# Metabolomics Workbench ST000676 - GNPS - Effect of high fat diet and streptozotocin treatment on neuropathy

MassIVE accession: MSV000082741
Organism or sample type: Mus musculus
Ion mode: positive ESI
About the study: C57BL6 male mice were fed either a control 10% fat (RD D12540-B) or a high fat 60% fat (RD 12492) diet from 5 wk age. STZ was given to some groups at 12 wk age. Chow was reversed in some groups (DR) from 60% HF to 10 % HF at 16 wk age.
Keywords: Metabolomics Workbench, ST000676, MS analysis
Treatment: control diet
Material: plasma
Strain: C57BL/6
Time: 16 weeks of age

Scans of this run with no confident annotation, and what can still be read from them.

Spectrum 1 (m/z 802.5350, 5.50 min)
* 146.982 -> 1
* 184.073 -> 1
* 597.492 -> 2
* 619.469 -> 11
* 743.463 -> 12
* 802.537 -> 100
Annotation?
Likely the lipid PC 36:5 (C44H78NO8P, [M+Na]+). Confidence 0.86.
Peak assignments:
802.537 C44H78NNaO8P+ precursor
743.463 C41H69NaO8P+ (loss of C3H9N)
146.982 C2H5NaO4P+

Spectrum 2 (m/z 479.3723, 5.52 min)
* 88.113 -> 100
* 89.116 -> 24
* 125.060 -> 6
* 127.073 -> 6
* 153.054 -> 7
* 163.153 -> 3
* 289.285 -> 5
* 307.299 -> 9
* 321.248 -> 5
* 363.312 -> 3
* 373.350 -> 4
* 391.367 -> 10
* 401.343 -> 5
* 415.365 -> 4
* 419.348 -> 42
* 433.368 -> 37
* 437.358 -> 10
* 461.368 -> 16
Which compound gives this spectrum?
Losses from the precursor: CH2O2 to 433.368. By mass alone: 88.113 C5H14N+.

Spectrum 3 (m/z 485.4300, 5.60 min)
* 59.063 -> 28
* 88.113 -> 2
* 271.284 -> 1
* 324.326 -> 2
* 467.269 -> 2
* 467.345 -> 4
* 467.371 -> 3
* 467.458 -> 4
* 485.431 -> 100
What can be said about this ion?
Tentative composition C28H57N2O4+. This ion alone may not settle the call.

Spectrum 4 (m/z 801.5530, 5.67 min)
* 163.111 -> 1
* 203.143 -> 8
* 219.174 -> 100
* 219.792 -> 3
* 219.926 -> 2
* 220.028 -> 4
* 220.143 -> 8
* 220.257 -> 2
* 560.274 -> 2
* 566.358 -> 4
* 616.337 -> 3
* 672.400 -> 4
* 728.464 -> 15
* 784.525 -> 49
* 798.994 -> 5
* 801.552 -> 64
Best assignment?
[M+NH4]+ of C48H69N3O6; best candidate, uncertain: Irganox 3114, CC(C)(C)c1cc(Cn2c(=O)n(Cc3cc(C(C)(C)C)c(O)c(C(C)(C)C)c3)c(=O)n(Cc3cc(C(C)(C)C)c(O)c(C(C)(C)C)c3)c2=O)cc(C(C)(C)C)c1O. Class: Benzene and substituted derivatives. Confidence 0.66.
Peak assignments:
801.552 C48H73N4O6+ precursor
784.525 C48H70N3O6+ (loss of NH3)
728.464 C44H62N3O6+ (loss of C4H11N)
672.400 C40H54N3O6+ (loss of C8H19N)
220.143 C12H18N3O+
219.174 C15H23O+
203.143 C14H19O+
Structure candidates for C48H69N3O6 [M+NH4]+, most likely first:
Irganox 3114, CC(C)(C)c1cc(Cn2c(=O)n(Cc3cc(C(C)(C)C)c(O)c(C(C)(C)C)c3)c(=O)n(Cc3cc(C(C)(C)C)c(O)c(C(C)(C)C)c3)c2=O)cc(C(C)(C)C)c1O, p=66%
other, p=34%

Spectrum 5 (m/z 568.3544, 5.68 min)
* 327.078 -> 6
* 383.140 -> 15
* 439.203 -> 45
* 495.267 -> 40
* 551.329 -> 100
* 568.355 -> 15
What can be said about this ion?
Ion C34H51NO4P+, likely [M+NH4]+ of C34H47O4P; structure open. Confidence 0.90.
Peak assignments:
568.355 C34H51NO4P+ precursor
551.329 C34H48O4P+ (loss of NH3)
495.267 C30H40O4P+ (loss of C4H11N)
439.203 C26H32O4P+ (loss of C8H19N)
383.140 C22H24O4P+ (loss of C12H27N)
327.078 C18H16O4P+
Structure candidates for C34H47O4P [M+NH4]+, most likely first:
bis(2,4-ditert-butylphenyl) phenyl phosphate, CC(C)(C)c1ccc(OP(=O)(Oc2ccccc2)Oc2ccc(C(C)(C)C)cc2C(C)(C)C)c(C(C)(C)C)c1, p=22%
CC(C)(C)c1ccc(OP(=O)(Oc2ccc(C(C)(C)C)cc2)Oc2ccc(C(C)(C)C)cc2C(C)(C)C)cc1 (in silico), p=12%
other, p=66%

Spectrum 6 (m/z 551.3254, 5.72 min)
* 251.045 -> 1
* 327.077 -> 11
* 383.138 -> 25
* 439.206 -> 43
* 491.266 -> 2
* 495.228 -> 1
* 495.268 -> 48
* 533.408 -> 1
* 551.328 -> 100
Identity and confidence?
[M+H]+ of C34H47O4P; best candidate, uncertain: bis(2,4-ditert-butylphenyl) phenyl phosphate, CC(C)(C)c1ccc(OP(=O)(Oc2ccccc2)Oc2ccc(C(C)(C)C)cc2C(C)(C)C)c(C(C)(C)C)c1. Class: Organic phosphoric acids and derivatives. Confidence 0.66.
Peak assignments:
551.328 C34H48O4P+ precursor
495.268 C30H40O4P+ (loss of C4H8)
439.206 C26H32O4P+ (loss of C8H16)
327.077 C18H16O4P+
Structure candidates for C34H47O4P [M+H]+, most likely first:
bis(2,4-ditert-butylphenyl) phenyl phosphate, CC(C)(C)c1ccc(OP(=O)(Oc2ccccc2)Oc2ccc(C(C)(C)C)cc2C(C)(C)C)c(C(C)(C)C)c1, p=66%
other, p=34%

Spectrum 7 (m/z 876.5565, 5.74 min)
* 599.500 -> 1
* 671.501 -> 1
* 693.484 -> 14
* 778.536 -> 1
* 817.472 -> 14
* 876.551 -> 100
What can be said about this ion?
The ion is C50H80NNaO8P+.

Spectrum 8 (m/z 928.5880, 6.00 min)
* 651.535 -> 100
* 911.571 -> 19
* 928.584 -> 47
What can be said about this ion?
A weak lead: PI 40:6, C49H83O13P, [M+NH4]+. Confidence 0.58.

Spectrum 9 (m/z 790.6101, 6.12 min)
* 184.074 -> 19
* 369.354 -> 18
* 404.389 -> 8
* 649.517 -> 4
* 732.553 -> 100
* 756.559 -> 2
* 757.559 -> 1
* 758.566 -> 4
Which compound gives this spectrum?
Tentative composition C47H85NO6P+. This ion alone may not settle the call.

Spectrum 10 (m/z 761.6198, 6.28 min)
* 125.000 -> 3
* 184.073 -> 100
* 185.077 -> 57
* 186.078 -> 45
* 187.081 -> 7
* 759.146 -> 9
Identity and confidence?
The ion is C43H87NO7P+. The selected precursor is its M+1 isotope peak.

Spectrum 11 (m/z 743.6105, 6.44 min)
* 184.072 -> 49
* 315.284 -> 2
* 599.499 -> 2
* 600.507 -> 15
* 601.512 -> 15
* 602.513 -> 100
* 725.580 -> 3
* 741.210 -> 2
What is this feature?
Likely the lipid SM 37:2;O2 (C42H83N2O6P, [M+H]+). A better scan would help confirm this. Confidence 0.75.
Peak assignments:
184.072 C5H15NO4P+

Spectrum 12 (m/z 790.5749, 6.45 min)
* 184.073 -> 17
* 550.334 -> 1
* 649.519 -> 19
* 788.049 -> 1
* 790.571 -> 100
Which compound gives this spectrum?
Likely the lipid PC O-38:7 (C46H80NO7P, [M+H]+). Confidence 0.86.
Peak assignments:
790.571 C46H81NO7P+ precursor
184.073 C5H15NO4P+

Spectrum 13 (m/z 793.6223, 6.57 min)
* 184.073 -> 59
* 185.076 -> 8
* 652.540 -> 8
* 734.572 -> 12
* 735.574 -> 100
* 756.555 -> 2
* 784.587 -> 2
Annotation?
Tentative composition C46H86N2O6P+.

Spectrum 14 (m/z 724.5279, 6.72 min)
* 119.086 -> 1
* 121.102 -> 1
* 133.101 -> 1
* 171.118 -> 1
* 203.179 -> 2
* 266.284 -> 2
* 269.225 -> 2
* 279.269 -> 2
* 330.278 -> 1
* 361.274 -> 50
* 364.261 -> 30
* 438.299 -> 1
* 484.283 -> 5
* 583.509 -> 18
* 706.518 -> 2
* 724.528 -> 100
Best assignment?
A weak lead: PE O-36:5, C41H74NO7P, [M+H]+. Confidence 0.59.
Peak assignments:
724.528 C41H75NO7P+ precursor
706.518 C41H73NO6P+ (loss of H2O)
583.509 C39H67O3+ (loss of C2H8NO4P)
484.283 C25H43NO6P+
361.274 C23H37O3+
279.269 C19H35O+
266.284 C18H36N+
203.179 C15H23+

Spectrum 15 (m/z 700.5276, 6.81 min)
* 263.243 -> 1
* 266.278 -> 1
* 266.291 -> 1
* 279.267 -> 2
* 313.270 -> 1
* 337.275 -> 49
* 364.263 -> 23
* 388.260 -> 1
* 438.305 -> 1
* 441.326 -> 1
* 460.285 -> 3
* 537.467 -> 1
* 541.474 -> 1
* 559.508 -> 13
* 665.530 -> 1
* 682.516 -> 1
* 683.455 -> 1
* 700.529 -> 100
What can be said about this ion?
A weak lead: PE O-34:3, C39H74NO7P, [M+H]+. Confidence 0.58.
Peak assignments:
700.529 C39H75NO7P+ precursor
559.508 C37H67O3+ (loss of C2H8NO4P)
460.285 C23H43NO6P+
337.275 C21H37O3+
279.267 C19H35O+

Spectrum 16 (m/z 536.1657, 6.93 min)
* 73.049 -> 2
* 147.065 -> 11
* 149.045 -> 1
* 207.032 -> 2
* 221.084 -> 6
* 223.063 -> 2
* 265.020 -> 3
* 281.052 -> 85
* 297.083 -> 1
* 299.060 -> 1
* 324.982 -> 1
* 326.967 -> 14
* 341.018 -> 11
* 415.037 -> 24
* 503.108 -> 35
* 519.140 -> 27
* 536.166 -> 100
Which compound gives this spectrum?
Reads as siloxane background ion. Confidence 0.95.

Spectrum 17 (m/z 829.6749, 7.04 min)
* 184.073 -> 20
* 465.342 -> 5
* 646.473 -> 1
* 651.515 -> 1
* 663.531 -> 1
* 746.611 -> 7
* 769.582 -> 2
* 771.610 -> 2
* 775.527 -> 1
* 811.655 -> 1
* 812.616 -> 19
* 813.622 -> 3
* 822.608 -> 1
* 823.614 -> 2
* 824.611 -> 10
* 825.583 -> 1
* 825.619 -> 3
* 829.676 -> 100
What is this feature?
Tentative composition C47H94N2O7P+.

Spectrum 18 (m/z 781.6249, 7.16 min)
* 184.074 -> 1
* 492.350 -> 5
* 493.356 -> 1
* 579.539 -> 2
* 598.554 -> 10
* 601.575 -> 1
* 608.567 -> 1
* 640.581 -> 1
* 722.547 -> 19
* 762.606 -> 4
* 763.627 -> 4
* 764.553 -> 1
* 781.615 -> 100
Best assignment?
Ion C43H87N2NaO6P+, likely [M+Na]+ of C43H87N2O6P; structure open. Class: Sphingolipids. Confidence 0.92.
Peak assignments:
781.615 C43H87N2NaO6P+ precursor
722.547 C40H78NNaO6P+ (loss of C3H9N)

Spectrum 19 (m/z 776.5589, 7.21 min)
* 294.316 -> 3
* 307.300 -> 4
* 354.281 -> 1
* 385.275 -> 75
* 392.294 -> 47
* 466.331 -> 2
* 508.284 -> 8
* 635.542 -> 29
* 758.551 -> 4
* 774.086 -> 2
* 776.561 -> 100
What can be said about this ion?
A weak lead: PE O-40:7, C45H78NO7P, [M+H]+. Confidence 0.51.
Peak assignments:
776.561 C45H79NO7P+ precursor
758.551 C45H77NO6P+ (loss of H2O)
635.542 C43H71O3+ (loss of C2H8NO4P)
508.284 C27H43NO6P+
385.275 C25H37O3+
307.300 C21H39O+
294.316 C20H40N+

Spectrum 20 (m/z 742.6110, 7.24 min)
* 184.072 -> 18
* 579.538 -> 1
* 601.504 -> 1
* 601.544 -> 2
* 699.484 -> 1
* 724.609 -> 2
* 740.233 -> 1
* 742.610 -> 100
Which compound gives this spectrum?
Tentative composition C43H85NO6P+. This ion alone may not settle the call. Confidence 0.60.
Peak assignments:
742.610 C43H85NO6P+ precursor
184.072 C5H15NO4P+

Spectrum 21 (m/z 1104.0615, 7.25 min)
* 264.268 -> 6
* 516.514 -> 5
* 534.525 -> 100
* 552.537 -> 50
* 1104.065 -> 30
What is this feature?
Tentative composition C70H139N2O6+. Some main peaks are unassigned, so the spectrum may be mixed.

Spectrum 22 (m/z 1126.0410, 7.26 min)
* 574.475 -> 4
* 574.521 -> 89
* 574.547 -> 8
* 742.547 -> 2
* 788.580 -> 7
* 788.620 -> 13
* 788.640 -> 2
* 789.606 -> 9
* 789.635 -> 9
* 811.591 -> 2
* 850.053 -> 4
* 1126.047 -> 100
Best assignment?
Tentative composition C70H138N2NaO6+. This ion alone may not settle the call.

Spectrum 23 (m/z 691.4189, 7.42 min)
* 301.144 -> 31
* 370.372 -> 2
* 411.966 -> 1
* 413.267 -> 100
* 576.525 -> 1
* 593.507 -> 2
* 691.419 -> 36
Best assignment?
Tentative composition C40H60NaO8+. Confidence 0.65.
Peak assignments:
691.419 C40H60NaO8+ precursor
301.144 C18H21O4+

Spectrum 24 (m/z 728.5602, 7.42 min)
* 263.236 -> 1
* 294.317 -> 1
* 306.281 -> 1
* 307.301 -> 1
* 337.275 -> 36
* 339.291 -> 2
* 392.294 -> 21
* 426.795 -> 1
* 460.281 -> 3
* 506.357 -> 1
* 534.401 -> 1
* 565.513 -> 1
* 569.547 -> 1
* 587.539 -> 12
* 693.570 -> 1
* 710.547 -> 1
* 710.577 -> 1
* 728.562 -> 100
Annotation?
A weak lead: PE O-36:3, C41H78NO7P, [M+H]+. Confidence 0.52.
Peak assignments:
728.562 C41H79NO7P+ precursor
587.539 C39H71O3+ (loss of C2H8NO4P)
460.281 C23H43NO6P+
337.275 C21H37O3+

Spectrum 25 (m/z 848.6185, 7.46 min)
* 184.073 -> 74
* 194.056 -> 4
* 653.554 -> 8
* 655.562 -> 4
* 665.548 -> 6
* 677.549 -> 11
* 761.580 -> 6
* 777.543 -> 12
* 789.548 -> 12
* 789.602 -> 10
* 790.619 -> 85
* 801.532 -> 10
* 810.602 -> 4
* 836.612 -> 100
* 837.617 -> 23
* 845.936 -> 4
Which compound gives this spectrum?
Tentative composition C49H87NO8P+.
Peak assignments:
810.602 C46H85NO8P+ (loss of C3H2)
777.543 C45H78O8P+ (loss of C4H9N)
184.073 C5H15NO4P+
